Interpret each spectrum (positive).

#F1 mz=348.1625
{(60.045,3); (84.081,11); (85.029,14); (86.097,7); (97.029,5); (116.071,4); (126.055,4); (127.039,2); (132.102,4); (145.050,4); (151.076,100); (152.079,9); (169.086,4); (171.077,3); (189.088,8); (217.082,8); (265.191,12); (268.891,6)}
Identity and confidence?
Fragments with one fitting formula: 86.097 C5H12N+, 85.029 C4H5O2+, 84.081 C5H10N+. Tentative formulas, best first: C19H26NO3S+, score 0.10. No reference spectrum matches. Eluted at 1.0 min.

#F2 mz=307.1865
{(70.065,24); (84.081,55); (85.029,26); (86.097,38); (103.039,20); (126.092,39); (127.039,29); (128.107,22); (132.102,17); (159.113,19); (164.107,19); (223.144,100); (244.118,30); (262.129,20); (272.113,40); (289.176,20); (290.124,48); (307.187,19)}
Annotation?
Ion C13H27N2O6+, likely [M+H]+ of C13H26N2O6; structure open. This scan alone may not settle the call. Eluted at 0.4 min.
Possible structures for C13H26N2O6 [M+H]+ (probability): CC(=O)NCCCCCNCC(=O)C(O)C(O)C(O)CO (in silico), p=18%; not listed, p=82%
Peak formulas, by exact mass: m/z 70.065 C4H8N+; m/z 84.081 C5H10N+; m/z 85.029 C4H5O2+; m/z 86.097 C5H12N+; m/z 103.039 C4H7O3+; m/z 126.092 C7H12NO+; m/z 127.039 C6H7O3+; m/z 128.107 C7H14NO+; m/z 132.102 C6H14NO2+; m/z 159.113 C7H15N2O2+; m/z 164.107 C10H14NO+; m/z 223.144 C12H19N2O2+ (loss of CH8O4); m/z 244.118 C11H18NO5+ (loss of C2H9NO); m/z 262.129 C11H20NO6+ (loss of C2H7N); m/z 289.176 C13H25N2O5+ (loss of H2O); m/z 307.187 C13H27N2O6+ precursor

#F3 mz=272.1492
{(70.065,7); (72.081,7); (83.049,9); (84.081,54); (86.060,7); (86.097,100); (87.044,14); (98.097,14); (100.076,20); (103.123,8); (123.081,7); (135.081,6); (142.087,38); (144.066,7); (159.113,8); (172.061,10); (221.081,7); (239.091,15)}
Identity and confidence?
Ion formula probably C13H22NO5+. Eluted at 1.3 min.
Peak formulas, by exact mass: m/z 70.065 C4H8N+; m/z 72.081 C4H10N+; m/z 83.049 C5H7O+; m/z 84.081 C5H10N+; m/z 86.060 C4H8NO+; m/z 86.097 C5H12N+; m/z 87.044 C4H7O2+; m/z 98.097 C6H12N+; m/z 100.076 C5H10NO+; m/z 123.081 C8H11O+; m/z 135.081 C9H11O+; m/z 142.087 C7H12NO2+; m/z 144.066 C6H10NO3+; m/z 172.061 C7H10NO4+

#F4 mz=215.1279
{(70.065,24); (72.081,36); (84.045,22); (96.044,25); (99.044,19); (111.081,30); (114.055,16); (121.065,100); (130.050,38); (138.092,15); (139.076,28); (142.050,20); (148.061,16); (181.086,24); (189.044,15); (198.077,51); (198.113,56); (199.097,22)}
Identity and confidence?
Fragments with one fitting formula: 142.050 C6H8NO3+, 139.076 C8H11O2+, 138.092 C8H12NO+, 111.081 C7H11O+, 99.044 C5H7O2+, 72.081 C4H10N+, 70.065 C4H8N+. Commonly read as 70.065 (proline immonium), though other structures fit. No confident formula. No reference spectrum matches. Eluted at 0.8 min.

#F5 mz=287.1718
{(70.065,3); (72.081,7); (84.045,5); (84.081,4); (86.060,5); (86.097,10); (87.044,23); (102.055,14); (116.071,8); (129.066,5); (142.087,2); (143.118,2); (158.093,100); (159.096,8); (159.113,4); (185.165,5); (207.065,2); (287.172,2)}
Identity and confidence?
Ion formula probably C12H23N4O4+. This ion alone may not settle the call. Eluted at 0.6 min.
Peak formulas, by exact mass: m/z 72.081 C4H10N+; m/z 84.045 C4H6NO+; m/z 86.060 C4H8NO+; m/z 86.097 C5H12N+; m/z 87.044 C4H7O2+; m/z 102.055 C4H8NO2+; m/z 116.071 C5H10NO2+; m/z 129.066 C5H9N2O2+; m/z 158.093 C6H12N3O2+; m/z 159.113 C7H15N2O2+; m/z 185.165 C10H21N2O+; m/z 287.172 C12H23N4O4+ precursor

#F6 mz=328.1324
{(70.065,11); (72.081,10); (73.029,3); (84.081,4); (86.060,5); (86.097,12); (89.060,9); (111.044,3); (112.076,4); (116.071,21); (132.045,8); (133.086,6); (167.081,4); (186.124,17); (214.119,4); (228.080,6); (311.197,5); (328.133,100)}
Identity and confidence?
Ion formula probably C14H22N3O4S+. Eluted at 1.0 min.
Peak formulas, by exact mass: m/z 70.065 C4H8N+; m/z 72.081 C4H10N+; m/z 73.029 C3H5O2+; m/z 84.081 C5H10N+; m/z 86.060 C4H8NO+; m/z 86.097 C5H12N+; m/z 111.044 C6H7O2+; m/z 112.076 C6H10NO+; m/z 116.071 C5H10NO2+; m/z 132.045 C8H6NO+; m/z 167.081 C8H11N2O2+; m/z 186.124 C8H16N3O2+; m/z 214.119 C9H16N3O3+; m/z 228.080 C9H14N3O2S+; m/z 328.133 C14H22N3O4S+ precursor

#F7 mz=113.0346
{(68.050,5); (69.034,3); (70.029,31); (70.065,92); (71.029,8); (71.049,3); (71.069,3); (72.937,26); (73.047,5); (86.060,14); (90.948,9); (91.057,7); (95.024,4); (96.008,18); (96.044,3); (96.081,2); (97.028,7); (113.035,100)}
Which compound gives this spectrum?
Ion formula probably C4H5N2O2+. Eluted at 0.4 min.

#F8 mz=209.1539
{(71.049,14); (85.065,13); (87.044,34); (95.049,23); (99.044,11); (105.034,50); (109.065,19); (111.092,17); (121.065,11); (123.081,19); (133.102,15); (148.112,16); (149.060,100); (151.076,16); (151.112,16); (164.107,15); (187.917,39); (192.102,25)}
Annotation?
Fragments with one fitting formula: 164.107 C10H14NO+, 151.112 C10H15O+, 151.076 C9H11O2+, 148.112 C10H14N+, 133.102 C10H13+, 123.081 C8H11O+, 121.065 C8H9O+, 109.065 C7H9O+, 99.044 C5H7O2+, 95.049 C6H7O+, 87.044 C4H7O2+, 85.065 C5H9O+, 71.049 C4H7O+. No confident formula. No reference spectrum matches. Eluted at 1.1 min.

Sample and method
Organism: Homo sapiens
Instrument: Q Exactive
Study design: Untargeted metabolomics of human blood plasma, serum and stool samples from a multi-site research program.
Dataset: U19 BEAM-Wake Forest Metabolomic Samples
